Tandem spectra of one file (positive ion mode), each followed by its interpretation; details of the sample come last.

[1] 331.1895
105.070 (37, C8H9+), 107.087 (11, C8H11+), 118.997 (13), 147.024 (3), 153.080 (21), 153.132 (4), 179.159 (3), 201.002 (5), 207.118 (7, C16H15+), 247.116 (3), 249.291 (3), 278.010 (10), 291.717 (3), 298.861 (3), 306.818 (3), 331.191 (100, precursor)
What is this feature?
Tentative composition C18H28NaO4+. Another ion of the same compound would help confirm this. Confidence 0.80. Retention time: 20.1 min.

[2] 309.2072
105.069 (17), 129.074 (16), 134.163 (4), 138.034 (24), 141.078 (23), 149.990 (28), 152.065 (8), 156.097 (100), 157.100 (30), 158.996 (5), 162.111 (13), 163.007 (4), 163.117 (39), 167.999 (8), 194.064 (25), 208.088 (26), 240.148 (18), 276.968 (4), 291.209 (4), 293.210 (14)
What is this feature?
Tentative composition C18H29O4+. This scan alone may not settle the call. Much of the strong signal is not assigned to this ion. Retention time: 20.1 min.

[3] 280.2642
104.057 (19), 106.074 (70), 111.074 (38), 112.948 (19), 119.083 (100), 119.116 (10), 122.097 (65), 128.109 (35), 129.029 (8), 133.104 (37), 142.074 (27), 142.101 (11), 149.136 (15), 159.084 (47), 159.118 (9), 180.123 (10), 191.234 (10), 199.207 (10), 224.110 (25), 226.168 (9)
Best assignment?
Tentative composition C18H34NO+. Much of the strong signal is not assigned to this ion. Retention time: 20.1 min.

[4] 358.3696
102.091 (16), 102.136 (1), 103.093 (5), 103.131 (1), 106.022 (1), 106.086 (18), 107.090 (6), 123.078 (1), 135.112 (4), 185.119 (2), 314.346 (1), 315.023 (1), 340.358 (5, C22H46NO+), 341.112 (1), 341.355 (6), 343.745 (1), 355.699 (1), 355.862 (1), 356.003 (1), 356.674 (1), 358.369 (100, precursor)
Identity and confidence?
Tentative composition C22H48NO2+. Confidence 0.53. Retention time: 20.3 min.

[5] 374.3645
104.070 (6, C4H10NO2+), 118.085 (45, C5H12NO2+), 119.089 (10), 122.080 (24, C4H12NO3+), 123.083 (3), 312.321 (3), 326.342 (87, C21H44NO+), 327.349 (38), 356.355 (21, C22H46NO2+), 357.364 (6), 374.363 (100, precursor)
Identity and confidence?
Tentatively N,N-bis(2-hydroxyethyl)octadecan-1-amine oxide, CCCCCCCCCCCCCCCCCC[N+]([O-])(CCO)CCO or a related isomer (C22H47NO3, [M+H]+). Confidence 0.62. Retention time: 20.4 min.
Chance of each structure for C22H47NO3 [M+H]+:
  N,N-bis(2-hydroxyethyl)octadecan-1-amine oxide, CCCCCCCCCCCCCCCCCC[N+]([O-])(CCO)CCO: 62%
  something else: 38%

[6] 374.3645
102.090 (3, C5H12NO+), 104.065 (5), 118.086 (29, C5H12NO2+), 119.086 (4), 122.081 (7, C4H12NO3+), 125.055 (3), 161.053 (3), 165.081 (2), 177.081 (3), 312.324 (5, C20H42NO+), 326.342 (70, C21H44NO+), 327.346 (34), 328.352 (5), 338.347 (3), 356.348 (13), 358.366 (3), 374.366 (100, precursor)
What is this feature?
Tentatively N,N-bis(2-hydroxyethyl)octadecan-1-amine oxide, CCCCCCCCCCCCCCCCCC[N+]([O-])(CCO)CCO or a related isomer (C22H47NO3, [M+H]+). Confidence 0.61. Retention time: 20.5 min.
Chance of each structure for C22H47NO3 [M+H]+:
  N,N-bis(2-hydroxyethyl)octadecan-1-amine oxide, CCCCCCCCCCCCCCCCCC[N+]([O-])(CCO)CCO: 61%
  something else: 39%

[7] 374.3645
105.071 (10, C8H9+), 118.085 (36, C5H12NO2+), 122.082 (19, C4H12NO3+), 152.080 (3), 301.039 (3), 323.988 (2), 326.340 (73, C21H44NO+), 326.928 (2), 327.348 (35), 328.364 (2), 357.082 (2), 357.346 (9), 358.343 (4), 374.365 (100, precursor)
Annotation?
Tentatively N,N-bis(2-hydroxyethyl)octadecan-1-amine oxide, CCCCCCCCCCCCCCCCCC[N+]([O-])(CCO)CCO or a related isomer (C22H47NO3, [M+H]+). Class: Organonitrogen compounds. Confidence 0.59. Retention time: 20.5 min.
Chance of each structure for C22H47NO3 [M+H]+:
  N,N-bis(2-hydroxyethyl)octadecan-1-amine oxide, CCCCCCCCCCCCCCCCCC[N+]([O-])(CCO)CCO: 59%
  something else: 41%

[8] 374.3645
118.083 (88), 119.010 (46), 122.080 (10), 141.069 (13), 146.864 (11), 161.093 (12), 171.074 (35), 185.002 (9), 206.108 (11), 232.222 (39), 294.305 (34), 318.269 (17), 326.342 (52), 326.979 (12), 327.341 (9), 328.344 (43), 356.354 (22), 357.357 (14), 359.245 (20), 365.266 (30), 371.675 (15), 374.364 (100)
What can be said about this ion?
Composition C22H48NO3+; not identified further. This scan alone may not settle the call. Much of the strong signal is not assigned to this ion. Retention time: 20.6 min.

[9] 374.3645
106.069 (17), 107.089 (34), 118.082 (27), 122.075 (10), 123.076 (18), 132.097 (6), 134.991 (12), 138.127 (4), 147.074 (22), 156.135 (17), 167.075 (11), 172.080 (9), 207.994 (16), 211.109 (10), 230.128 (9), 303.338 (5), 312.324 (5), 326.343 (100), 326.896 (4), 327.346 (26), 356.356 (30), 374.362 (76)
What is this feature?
Composition C22H48NO3+; not identified further. This scan alone may not settle the call. Retention time: 20.7 min.

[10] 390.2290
100.040 (58), 105.071 (47, C8H9+), 107.084 (44, C8H11+), 109.064 (89, C7H9O+), 109.101 (29, C8H13+), 112.038 (36), 119.086 (30, C9H11+), 123.083 (25), 126.019 (100), 128.065 (20), 129.069 (52, C10H9+), 131.082 (32), 142.079 (19), 143.087 (23, C11H11+), 144.093 (32), 147.109 (29), 149.126 (25), 154.050 (25, C7H8NO3+), 158.110 (21), 159.117 (36, C12H15+), 190.087 (24, C11H12NO2+), 193.103 (19, C15H13+)
Identity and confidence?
Tentative composition C22H32NO5+. Confidence 0.66. Retention time: 20.7 min.

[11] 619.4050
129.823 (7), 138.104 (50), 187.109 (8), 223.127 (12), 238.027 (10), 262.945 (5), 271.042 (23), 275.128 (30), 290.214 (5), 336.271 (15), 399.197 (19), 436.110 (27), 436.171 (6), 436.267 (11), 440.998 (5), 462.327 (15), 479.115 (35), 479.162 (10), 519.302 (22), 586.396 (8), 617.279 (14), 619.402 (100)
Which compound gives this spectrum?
Composition C30H60NaO11+; not identified further. Another ion of the same compound would help confirm this. Retention time: 21.8 min.

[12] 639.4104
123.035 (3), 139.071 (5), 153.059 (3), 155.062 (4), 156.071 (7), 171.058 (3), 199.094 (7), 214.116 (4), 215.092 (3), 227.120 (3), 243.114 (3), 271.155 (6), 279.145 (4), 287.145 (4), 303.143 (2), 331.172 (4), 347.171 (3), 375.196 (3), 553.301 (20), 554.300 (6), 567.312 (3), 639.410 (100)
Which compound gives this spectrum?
[M+H]+ of C35H58O10, probably CCCCCCC1C(=O)OC(C)C(O)C=CC=CC=CC=CC=C(C)C(O)CC(O)CC(O)CC(O)CC(O)CC(O)CC1O. Retention time: 22.2 min.

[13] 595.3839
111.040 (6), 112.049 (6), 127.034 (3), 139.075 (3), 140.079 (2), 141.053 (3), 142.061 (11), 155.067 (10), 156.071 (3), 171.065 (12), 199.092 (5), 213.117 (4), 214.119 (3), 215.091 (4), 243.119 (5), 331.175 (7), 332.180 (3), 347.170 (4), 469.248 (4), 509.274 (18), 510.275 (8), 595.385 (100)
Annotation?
Composition C33H55O9+; not identified further. Retention time: 22.3 min.

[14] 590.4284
119.086 (36, C9H11+), 121.065 (100, C8H9O+), 128.044 (39), 133.086 (62), 147.081 (45, C10H11O+), 149.096 (43, C10H13O+), 165.092 (40, C10H13O2+), 177.116 (37), 200.107 (30, C13H14NO+), 207.135 (23), 236.140 (25), 247.209 (94), 289.206 (34), 291.231 (88, C19H31O2+), 292.235 (21), 301.145 (36, C18H21O4+), 303.143 (20, C14H23O7+), 448.276 (32), 509.266 (39), 573.400 (21, C31H57O9+), 574.393 (25, C30H56NO9+), 590.425 (19, precursor)
Annotation?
Tentative composition C31H60NO9+. Confidence 0.74. Retention time: 22.3 min.

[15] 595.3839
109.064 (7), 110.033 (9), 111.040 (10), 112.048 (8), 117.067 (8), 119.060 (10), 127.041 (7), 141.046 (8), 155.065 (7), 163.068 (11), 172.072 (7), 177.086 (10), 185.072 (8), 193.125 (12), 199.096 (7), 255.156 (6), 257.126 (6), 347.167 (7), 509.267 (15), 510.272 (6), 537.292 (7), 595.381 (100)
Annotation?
Composition C33H55O9+; not identified further. This scan alone may not settle the call. Retention time: 22.3 min.

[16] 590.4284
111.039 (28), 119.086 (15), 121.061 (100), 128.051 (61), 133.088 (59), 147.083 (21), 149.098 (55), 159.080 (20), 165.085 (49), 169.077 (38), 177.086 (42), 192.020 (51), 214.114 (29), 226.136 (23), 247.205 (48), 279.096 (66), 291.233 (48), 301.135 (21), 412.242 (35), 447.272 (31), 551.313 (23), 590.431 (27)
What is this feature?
Tentative composition C31H60NO9+. This scan alone may not settle the call. Retention time: 22.3 min.

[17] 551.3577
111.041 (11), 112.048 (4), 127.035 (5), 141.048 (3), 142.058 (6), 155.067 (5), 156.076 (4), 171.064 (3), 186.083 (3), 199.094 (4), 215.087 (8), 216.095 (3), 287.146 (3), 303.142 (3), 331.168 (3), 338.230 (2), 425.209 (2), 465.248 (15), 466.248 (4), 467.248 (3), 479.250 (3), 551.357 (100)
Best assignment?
Composition C31H51O8+; not identified further. Retention time: 22.4 min.

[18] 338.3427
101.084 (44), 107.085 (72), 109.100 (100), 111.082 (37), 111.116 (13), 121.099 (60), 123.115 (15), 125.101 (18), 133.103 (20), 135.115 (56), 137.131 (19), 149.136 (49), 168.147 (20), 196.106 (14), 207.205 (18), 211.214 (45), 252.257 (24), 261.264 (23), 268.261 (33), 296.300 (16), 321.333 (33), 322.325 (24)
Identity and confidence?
Composition C22H44NO+; not identified further. This scan alone may not settle the call. Much of the strong signal is not assigned to this ion. Retention time: 22.4 min.

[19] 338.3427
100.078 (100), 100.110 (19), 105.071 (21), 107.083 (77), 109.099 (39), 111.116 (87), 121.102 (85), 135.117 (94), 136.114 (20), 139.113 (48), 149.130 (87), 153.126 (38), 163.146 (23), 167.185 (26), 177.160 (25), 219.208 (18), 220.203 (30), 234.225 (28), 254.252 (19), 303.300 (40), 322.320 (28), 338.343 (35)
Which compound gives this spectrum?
Tentative composition C22H44NO+. Much of the strong signal is not assigned to this ion. Retention time: 22.5 min.

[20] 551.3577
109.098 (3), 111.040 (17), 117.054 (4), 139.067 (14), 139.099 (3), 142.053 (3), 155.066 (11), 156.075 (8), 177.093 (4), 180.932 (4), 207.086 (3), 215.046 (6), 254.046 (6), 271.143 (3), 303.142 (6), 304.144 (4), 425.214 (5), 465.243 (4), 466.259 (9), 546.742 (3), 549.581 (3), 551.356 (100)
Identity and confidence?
Tentative composition C31H51O8+. This scan alone may not settle the call. Retention time: 22.5 min.

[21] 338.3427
100.076 (100, C5H10NO+), 105.067 (25), 107.083 (40), 108.086 (24), 109.100 (51, C8H13+), 111.082 (20, C7H11O+), 111.115 (27), 112.112 (14, C7H14N+), 114.089 (77), 114.131 (22), 118.073 (18), 121.099 (68), 122.105 (29), 123.117 (82, C9H15+), 135.117 (45, C10H15+), 139.110 (25), 149.132 (56, C11H17+), 170.185 (22), 177.163 (25, C13H21+), 266.286 (22, C18H36N+), 322.323 (17), 338.340 (23, precursor)
Identity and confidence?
Tentatively the lipid FA 22:1 amide (C22H43NO, [M+H]+). Confidence 0.50. Retention time: 22.5 min.

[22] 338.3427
100.074 (59, C5H10NO+), 101.073 (17), 105.069 (19, C8H9+), 107.085 (100, C8H11+), 109.102 (47, C8H13+), 110.096 (22, C7H12N+), 111.080 (60, C7H11O+), 111.115 (51, C8H15+), 114.092 (45, C6H12NO+), 114.121 (14), 121.103 (51), 123.121 (25), 125.095 (19, C8H13O+), 126.121 (15), 128.107 (17, C7H14NO+), 135.113 (55), 149.131 (43), 150.137 (20), 153.128 (19, C10H17O+), 163.147 (17, C12H19+), 172.175 (16), 321.317 (18, C22H41O+)
What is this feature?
Ion C22H44NO+, likely [M+H]+ of C22H43NO; structure open. Confidence 0.91. Retention time: 22.6 min.

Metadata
Source: Salinispora
Mass spectrometer: 6520 Quadrupole Time-of-Flight LC/MS
Study design: Salinispora strains were analysed by LC-MS and molecular networking combined with pattern-based genome mining to link biosynthetic gene clusters to their products.
Dataset: Molecular networking and pattern-based genome mining improves discovery of biosynthetic gene clusters and their products from Salinispora
Tags: Salinispora, Marine Bacteria
Repository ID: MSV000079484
